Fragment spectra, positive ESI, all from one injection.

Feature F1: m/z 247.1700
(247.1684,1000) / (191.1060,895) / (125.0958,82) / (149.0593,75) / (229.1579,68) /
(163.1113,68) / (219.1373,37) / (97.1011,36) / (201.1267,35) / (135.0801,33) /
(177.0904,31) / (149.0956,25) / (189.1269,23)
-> C16H23O2+; most likely C16H22O2 as [M+H]+. No structure assigned. It comes off at 595 s.
Peak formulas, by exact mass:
  m/z 97.1011 C7H13+
  m/z 125.0958 C8H13O+
  m/z 149.0593 C9H9O2+
  m/z 163.1113 C11H15O+
  m/z 191.1060 C12H15O2+
  m/z 219.1373 C14H19O2+
  m/z 229.1579 C16H21O+
  m/z 247.1684 precursor

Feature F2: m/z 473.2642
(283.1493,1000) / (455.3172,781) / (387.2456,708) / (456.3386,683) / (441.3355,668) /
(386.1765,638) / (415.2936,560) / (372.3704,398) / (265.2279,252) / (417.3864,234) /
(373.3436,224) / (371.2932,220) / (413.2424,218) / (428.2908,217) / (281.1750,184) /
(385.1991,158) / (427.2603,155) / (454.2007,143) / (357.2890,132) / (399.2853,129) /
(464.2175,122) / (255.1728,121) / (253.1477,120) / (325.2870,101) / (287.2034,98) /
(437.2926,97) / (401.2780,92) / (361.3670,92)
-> Mass differences fit CH2O2 to 427.2603, C2H4O2 to 413.2424. It comes off at 604 s.

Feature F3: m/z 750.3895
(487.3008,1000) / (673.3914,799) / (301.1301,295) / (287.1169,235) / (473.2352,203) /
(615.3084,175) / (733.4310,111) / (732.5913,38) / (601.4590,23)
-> The ion is C35H60NO16+. A better scan would help confirm this. It comes off at 607 s.
Peak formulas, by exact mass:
  m/z 473.2352 C23H37O10+

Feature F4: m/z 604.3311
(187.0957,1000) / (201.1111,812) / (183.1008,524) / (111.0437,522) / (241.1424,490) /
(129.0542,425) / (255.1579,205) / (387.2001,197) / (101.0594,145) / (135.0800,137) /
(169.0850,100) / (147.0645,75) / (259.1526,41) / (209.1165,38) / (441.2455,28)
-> Ion formula probably C29H50NO12+. It comes off at 633 s.
Peak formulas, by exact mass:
  m/z 101.0594 C5H9O2+
  m/z 111.0437 C6H7O2+
  m/z 129.0542 C6H9O3+
  m/z 135.0800 C9H11O+
  m/z 147.0645 C6H11O4+
  m/z 169.0850 C9H13O3+
  m/z 183.1008 C10H15O3+
  m/z 187.0957 C9H15O4+
  m/z 201.1111 C10H17O4+
  m/z 241.1424 C13H21O4+
  m/z 255.1579 C14H23O4+
  m/z 259.1526 C13H23O5+
  m/z 387.2001 C19H31O8+

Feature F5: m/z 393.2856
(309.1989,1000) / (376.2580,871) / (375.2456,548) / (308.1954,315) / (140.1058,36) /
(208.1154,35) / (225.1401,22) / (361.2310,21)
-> Ion formula probably C21H37N4O3+. It comes off at 636 s.

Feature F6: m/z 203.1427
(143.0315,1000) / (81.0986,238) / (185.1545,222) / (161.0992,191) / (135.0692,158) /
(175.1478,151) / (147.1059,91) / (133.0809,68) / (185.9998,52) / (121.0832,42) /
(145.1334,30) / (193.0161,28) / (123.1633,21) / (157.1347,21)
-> Ion formula probably C14H19O+. A better scan would help confirm this. Some main peaks are unassigned, so the spectrum may be mixed. It comes off at 639 s.

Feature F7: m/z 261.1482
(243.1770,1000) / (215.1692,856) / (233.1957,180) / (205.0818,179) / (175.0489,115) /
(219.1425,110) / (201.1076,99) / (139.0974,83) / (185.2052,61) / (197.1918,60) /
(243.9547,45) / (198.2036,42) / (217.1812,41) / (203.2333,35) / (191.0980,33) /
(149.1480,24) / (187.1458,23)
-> The ion is C16H21O3+. A better scan would help confirm this. Some main peaks are unassigned, so the spectrum may be mixed. It comes off at 643 s.

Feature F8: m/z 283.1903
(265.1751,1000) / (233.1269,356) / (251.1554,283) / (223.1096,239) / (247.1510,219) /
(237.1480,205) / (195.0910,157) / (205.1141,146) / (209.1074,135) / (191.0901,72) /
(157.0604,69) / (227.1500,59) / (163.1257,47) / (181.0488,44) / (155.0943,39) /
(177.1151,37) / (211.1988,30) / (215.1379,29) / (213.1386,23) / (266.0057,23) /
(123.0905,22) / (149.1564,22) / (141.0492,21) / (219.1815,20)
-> Ion formula probably C16H27O4+. A better scan would help confirm this. Some main peaks are unassigned, so the spectrum may be mixed. It comes off at 648 s.

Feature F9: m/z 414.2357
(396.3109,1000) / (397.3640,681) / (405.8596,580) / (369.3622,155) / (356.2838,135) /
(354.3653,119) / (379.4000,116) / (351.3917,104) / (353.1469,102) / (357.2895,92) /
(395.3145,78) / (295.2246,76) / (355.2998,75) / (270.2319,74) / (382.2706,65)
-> Ion formula probably C21H33N3NaO4+. This ion alone may not settle the call. It comes off at 676 s.

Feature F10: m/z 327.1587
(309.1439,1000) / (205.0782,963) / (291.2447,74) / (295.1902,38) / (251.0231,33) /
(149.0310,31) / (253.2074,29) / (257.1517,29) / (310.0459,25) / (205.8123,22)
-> The ion is C20H23O4+. A better scan would help confirm this. It comes off at 697 s.

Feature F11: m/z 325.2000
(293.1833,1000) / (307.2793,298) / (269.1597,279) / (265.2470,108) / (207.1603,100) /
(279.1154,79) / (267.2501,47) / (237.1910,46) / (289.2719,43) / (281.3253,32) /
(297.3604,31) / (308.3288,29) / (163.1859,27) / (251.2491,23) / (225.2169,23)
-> The ion is C18H29O5+. A better scan would help confirm this. Some main peaks are unassigned, so the spectrum may be mixed. It comes off at 708 s.

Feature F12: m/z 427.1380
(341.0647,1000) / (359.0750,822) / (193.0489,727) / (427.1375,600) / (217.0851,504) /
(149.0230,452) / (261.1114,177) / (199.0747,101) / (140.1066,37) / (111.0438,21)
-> C23H23O8+; most likely C23H22O8 as [M+H]+. No structure assigned. It comes off at 720 s.
Peak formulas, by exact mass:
  m/z 149.0230 C8H5O3+
  m/z 193.0489 C10H9O4+
  m/z 199.0747 C13H11O2+
  m/z 217.0851 C13H13O3+
  m/z 261.1114 C15H17O4+
  m/z 341.0647 C18H13O7+
  m/z 359.0750 C18H15O8+
  m/z 427.1375 precursor

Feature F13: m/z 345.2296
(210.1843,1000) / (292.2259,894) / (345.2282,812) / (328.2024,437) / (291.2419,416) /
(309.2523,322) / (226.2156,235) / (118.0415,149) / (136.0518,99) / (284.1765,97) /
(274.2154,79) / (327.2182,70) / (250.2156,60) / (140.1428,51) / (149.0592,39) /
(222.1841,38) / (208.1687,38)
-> Ion formula probably C18H34ClN2O2+. It comes off at 745 s.
Peak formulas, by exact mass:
  m/z 118.0415 C5H9ClN+
  m/z 136.0518 C5H11ClNO+
  m/z 140.1428 C9H18N+
  m/z 210.1843 C13H24NO+
  m/z 226.2156 C14H28NO+
  m/z 250.2156 C16H28NO+
  m/z 284.1765 C16H27ClNO+
  m/z 291.2419 C18H31N2O+
  m/z 309.2523 C18H33N2O2+
  m/z 327.2182 C18H32ClN2O+
  m/z 328.2024 C18H31ClNO2+
  m/z 345.2282 precursor

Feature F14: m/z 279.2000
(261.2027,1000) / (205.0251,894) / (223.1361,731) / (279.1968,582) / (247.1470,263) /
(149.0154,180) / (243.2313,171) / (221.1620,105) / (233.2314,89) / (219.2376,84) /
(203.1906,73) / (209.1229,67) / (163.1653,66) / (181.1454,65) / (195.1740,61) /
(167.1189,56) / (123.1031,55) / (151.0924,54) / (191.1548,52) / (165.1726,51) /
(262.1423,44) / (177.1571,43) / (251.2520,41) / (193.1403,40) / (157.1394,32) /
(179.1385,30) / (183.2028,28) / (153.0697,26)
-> Mass differences fit C4H8 to 223.1361. It comes off at 753 s.

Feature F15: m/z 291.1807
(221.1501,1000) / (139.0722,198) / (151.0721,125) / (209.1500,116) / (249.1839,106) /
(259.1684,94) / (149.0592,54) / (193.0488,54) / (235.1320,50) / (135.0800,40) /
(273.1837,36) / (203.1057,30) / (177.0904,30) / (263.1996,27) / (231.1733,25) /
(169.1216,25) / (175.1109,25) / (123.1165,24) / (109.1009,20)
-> Ranked ion formulas (unconfirmed): C15H23N4O2+ 0.10. It comes off at 756 s.

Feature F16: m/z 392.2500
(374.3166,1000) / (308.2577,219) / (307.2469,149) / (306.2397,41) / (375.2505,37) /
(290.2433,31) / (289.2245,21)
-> Ion formula probably C21H34N3O4+. A better scan would help confirm this. Some main peaks are unassigned, so the spectrum may be mixed. It comes off at 775 s.

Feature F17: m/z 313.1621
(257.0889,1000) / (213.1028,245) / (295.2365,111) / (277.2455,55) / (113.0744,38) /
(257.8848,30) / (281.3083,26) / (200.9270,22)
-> Ion formula probably C14H26NaO6+. A better scan would help confirm this. Some main peaks are unassigned, so the spectrum may be mixed. It comes off at 788 s.

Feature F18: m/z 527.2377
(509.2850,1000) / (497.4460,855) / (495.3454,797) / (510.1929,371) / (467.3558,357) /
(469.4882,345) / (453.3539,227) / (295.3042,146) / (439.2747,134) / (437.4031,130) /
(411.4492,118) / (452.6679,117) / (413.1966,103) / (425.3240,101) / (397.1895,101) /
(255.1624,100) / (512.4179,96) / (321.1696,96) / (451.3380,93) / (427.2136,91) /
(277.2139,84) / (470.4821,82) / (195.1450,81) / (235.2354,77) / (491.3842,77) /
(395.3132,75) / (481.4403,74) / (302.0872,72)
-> Ion formula probably C28H35N2O8+. This ion alone may not settle the call. Some main peaks are unassigned, so the spectrum may be mixed. It comes off at 796 s.

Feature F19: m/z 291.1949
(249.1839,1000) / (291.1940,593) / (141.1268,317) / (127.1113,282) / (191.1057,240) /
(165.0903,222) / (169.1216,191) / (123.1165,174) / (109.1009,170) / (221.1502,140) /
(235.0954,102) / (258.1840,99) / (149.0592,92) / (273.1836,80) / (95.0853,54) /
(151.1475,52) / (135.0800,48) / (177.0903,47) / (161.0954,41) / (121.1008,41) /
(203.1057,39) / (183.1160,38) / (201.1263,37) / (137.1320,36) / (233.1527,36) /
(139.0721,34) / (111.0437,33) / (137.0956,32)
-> C18H27O3+; most likely C18H26O3 as [M+H]+. No structure assigned. It comes off at 822 s.
Peak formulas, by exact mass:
  m/z 95.0853 C7H11+
  m/z 109.1009 C8H13+
  m/z 121.1008 C9H13+
  m/z 123.1165 C9H15+
  m/z 127.1113 C8H15O+
  m/z 135.0800 C9H11O+
  m/z 141.1268 C9H17O+
  m/z 149.0592 C9H9O2+
  m/z 151.1475 C11H19+
  m/z 161.0954 C11H13O+
  m/z 165.0903 C10H13O2+
  m/z 169.1216 C10H17O2+
  m/z 177.0903 C11H13O2+
  m/z 191.1057 C12H15O2+
  m/z 249.1839 C16H25O2+
  m/z 273.1836 C18H25O2+
  m/z 291.1940 precursor

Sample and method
Organism or sample type: Homo sapiens
MS platform: LTQ Orbitrap Velos
Treatment: icMERS-CoV infection
Material: primary lung fibroblasts
Time: 0 h
Method: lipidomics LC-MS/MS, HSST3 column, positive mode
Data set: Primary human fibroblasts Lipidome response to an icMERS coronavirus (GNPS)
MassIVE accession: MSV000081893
